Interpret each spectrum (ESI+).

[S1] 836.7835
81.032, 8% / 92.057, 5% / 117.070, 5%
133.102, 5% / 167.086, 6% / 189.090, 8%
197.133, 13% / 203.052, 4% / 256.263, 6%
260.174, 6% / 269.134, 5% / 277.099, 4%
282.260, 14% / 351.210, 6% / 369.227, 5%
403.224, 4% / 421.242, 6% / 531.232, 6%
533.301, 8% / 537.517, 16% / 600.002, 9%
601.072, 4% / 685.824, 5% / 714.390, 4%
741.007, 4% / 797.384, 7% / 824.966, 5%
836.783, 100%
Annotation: No confident formula. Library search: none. RT = 13.8 min

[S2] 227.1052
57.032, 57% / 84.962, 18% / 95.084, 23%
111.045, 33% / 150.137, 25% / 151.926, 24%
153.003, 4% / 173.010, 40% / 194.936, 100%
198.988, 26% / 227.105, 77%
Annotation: No confident formula. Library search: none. RT = 13.1 min

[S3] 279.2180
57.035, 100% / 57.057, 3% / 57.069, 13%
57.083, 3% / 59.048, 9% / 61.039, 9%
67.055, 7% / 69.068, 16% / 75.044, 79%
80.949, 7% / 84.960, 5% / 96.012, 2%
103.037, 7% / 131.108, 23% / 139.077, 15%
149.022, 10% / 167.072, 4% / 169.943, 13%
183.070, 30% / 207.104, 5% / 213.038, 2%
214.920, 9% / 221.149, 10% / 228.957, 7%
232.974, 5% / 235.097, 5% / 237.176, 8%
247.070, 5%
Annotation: Ion formula probably C14H31O5+. RT = 13.9 min.
Assigned peaks: 57.035 C3H5O+ | 57.069 C4H9+ | 59.048 C3H7O+ | 67.055 C5H7+ | 75.044 C3H7O2+ | 131.108 C7H15O2+
Ranked candidates for C14H30O5 [M+H]+: 3-(3-ethoxy-2-hexoxypropoxy)propane-1,2-diol, CCCCCCOC(COCC)COCC(O)CO (13%) | 3-(3-hydroxy-2-octoxypropoxy)propane-1,2-diol, CCCCCCCCOC(CO)COCC(O)CO (5%) | 3-(1-hydroxy-3-octan-3-yloxypropan-2-yl)oxypropane-1,2-diol, CCCCCC(CC)OCC(CO)OCC(O)CO (3%) | 3-(1-hydroxy-3-octoxypropan-2-yl)oxypropane-1,2-diol, CCCCCCCCOCC(CO)OCC(O)CO (3%) | none of these (76%)

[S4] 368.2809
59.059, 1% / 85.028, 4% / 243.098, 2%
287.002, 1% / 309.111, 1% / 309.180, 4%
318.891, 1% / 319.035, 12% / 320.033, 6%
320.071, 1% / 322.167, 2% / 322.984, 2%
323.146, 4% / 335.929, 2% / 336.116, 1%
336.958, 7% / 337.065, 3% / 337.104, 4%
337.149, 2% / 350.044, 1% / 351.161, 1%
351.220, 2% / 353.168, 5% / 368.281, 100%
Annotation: Ion formula probably C21H38NO4+. A better scan would help confirm this. RT = 14.2 min

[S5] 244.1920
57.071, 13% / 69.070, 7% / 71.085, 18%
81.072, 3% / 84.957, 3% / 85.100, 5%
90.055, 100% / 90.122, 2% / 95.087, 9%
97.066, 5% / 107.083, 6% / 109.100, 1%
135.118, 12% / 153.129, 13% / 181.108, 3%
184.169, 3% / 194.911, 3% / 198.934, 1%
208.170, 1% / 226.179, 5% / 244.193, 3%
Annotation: Ion C13H26NO3+, likely [M+H]+ of C13H25NO3; structure open. Likely class: Carboxylic acids and derivatives. RT = 14.8 min.
Assigned peaks: 57.071 C4H9+ | 69.070 C5H9+ | 71.085 C5H11+ | 90.055 C3H8NO2+ | 95.087 C7H11+ | 135.118 C10H15+ | 244.193 precursor
Ranked candidates for C13H25NO3 [M+H]+: Ala-C10:0, CCCCCCCCCC(=O)NC(C)C(=O)O (24%) | none of these (76%)

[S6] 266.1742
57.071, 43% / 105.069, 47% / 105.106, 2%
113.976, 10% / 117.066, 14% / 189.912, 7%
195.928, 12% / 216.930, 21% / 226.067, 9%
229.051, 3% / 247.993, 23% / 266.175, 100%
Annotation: Composition C13H25NNaO3+; not identified further. Another ion of the same compound would help confirm this. RT = 14.8 min

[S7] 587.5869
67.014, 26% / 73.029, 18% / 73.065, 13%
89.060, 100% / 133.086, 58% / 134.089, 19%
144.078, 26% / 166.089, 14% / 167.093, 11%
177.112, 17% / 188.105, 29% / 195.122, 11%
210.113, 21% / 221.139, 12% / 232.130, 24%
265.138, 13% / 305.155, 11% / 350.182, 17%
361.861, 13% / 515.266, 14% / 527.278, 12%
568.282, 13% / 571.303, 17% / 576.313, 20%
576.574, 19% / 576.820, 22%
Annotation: No confident formula. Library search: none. RT = 13.1 min

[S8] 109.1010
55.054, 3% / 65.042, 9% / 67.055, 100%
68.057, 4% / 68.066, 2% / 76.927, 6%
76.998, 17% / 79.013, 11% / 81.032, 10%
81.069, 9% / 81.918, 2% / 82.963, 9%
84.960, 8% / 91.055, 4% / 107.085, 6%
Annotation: Ion formula probably C8H13+. A better scan would help confirm this. RT = 14.9 min.
Assigned peaks: 67.055 C5H7+

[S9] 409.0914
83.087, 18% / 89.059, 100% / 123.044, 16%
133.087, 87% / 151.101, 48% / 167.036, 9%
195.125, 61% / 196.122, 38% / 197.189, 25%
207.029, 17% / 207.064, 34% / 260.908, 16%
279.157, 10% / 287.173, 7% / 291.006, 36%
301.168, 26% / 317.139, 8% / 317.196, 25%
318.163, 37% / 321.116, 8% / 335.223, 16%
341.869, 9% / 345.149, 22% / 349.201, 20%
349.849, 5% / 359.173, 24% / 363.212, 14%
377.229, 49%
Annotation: Ion formula probably C20H18NaO8+. RT = 15.2 min

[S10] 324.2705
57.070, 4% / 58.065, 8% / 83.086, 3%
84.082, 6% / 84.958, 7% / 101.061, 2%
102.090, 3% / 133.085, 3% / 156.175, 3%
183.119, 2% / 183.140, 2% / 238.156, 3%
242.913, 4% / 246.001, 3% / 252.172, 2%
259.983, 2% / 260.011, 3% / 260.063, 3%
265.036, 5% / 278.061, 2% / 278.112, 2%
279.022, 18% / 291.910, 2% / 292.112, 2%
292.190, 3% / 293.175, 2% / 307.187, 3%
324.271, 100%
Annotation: No confident formula. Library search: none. RT = 13.5 min

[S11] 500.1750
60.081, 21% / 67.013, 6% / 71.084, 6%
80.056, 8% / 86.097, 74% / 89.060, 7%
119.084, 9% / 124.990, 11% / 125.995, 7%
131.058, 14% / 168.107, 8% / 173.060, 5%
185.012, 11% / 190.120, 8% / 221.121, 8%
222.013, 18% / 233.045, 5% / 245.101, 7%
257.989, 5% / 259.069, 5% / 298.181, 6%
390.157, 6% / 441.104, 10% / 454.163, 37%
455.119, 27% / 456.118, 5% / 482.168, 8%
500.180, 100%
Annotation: No confident formula. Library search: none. RT = 14.4 min

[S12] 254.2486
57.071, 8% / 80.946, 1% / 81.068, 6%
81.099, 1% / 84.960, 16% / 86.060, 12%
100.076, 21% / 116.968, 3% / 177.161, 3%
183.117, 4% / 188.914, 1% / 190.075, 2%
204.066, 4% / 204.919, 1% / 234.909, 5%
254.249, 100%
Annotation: Ion formula probably C16H32NO+. Another ion of the same compound would help confirm this. RT = 13.8 min

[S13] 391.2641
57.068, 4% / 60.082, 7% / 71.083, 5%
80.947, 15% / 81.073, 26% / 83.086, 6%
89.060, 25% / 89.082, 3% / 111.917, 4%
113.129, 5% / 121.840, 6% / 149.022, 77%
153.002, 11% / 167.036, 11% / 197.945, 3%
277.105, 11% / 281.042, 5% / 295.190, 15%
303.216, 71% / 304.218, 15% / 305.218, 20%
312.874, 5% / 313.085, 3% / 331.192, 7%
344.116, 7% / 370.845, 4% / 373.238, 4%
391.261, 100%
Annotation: Composition C25H36NaO2+; not identified further. Another ion of the same compound would help confirm this. RT = 15.1 min

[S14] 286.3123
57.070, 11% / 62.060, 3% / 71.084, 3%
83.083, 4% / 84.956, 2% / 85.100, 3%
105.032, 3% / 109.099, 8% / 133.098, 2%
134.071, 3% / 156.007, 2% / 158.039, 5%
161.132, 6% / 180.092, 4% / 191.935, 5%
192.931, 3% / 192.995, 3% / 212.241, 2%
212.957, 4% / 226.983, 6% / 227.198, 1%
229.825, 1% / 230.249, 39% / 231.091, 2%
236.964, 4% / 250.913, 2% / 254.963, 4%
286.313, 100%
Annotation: Ion C18H40NO+, likely [M+H]+ of C18H39NO; structure open. RT = 14.3 min.
Assigned peaks: 57.070 C4H9+ | 62.060 C2H8NO+ | 85.100 C6H13+ | 230.249 C14H32NO+ | 286.313 precursor

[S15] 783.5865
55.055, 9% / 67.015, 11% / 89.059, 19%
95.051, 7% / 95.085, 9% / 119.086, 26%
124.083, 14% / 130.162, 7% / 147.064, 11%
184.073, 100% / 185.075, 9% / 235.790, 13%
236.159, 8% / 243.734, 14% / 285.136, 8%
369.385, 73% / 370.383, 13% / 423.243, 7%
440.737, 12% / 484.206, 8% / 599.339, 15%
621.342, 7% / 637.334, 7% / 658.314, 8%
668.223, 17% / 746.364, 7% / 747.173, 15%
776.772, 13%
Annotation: No confident formula. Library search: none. RT = 14.5 min

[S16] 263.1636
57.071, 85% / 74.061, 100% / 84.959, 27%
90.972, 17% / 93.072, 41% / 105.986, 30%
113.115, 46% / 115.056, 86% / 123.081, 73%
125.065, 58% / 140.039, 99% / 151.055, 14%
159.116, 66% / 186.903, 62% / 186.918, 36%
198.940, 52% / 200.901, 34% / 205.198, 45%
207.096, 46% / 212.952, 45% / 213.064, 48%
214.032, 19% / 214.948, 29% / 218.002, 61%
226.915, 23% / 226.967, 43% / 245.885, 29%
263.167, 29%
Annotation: No confident formula. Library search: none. RT = 15.0 min

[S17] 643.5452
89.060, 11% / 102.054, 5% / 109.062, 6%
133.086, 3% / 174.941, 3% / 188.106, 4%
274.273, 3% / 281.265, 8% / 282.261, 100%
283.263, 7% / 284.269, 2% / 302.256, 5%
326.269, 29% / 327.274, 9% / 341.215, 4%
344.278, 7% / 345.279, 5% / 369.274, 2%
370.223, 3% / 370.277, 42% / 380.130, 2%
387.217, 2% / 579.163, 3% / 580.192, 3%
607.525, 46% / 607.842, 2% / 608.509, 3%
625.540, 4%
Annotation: Mass differences fit 2 H2O to 607.525. No confident formula. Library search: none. RT = 13.7 min

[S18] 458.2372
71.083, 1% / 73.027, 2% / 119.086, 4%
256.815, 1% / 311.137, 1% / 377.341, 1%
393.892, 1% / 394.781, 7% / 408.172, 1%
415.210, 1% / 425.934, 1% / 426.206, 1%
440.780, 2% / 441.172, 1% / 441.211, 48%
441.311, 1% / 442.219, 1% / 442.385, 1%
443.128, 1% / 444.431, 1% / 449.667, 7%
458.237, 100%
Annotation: Mass differences fit NH3 to 441.211. Tentative formulas, best first: C26H36NO4S+ (36% of fragment height). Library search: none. RT = 14.5 min

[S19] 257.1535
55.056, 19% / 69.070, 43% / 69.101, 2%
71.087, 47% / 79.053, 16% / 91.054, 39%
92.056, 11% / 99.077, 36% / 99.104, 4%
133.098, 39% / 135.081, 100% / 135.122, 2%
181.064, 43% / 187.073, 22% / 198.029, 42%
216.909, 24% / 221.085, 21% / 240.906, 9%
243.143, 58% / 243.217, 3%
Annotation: [M+H]+ of C17H20O2; a weak lead is Xylenol, Cc1cc(Cc2cc(C)c(O)c(C)c2)cc(C)c1O or something close to it. Some main peaks are unassigned, so the spectrum may be mixed. RT = 14.7 min

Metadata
Organism or sample type: Mus musculus
Instrument: 6545 Q-TOF LC/MS
Extract: chloroform-methanol-water (1:3:1)
Latitude and longitude as deposited: 40.00 N, 83.02 W
Material: bronchoalveolar lavage fluid
Treatment: no ARDS, untreated
Health: healthy
Project: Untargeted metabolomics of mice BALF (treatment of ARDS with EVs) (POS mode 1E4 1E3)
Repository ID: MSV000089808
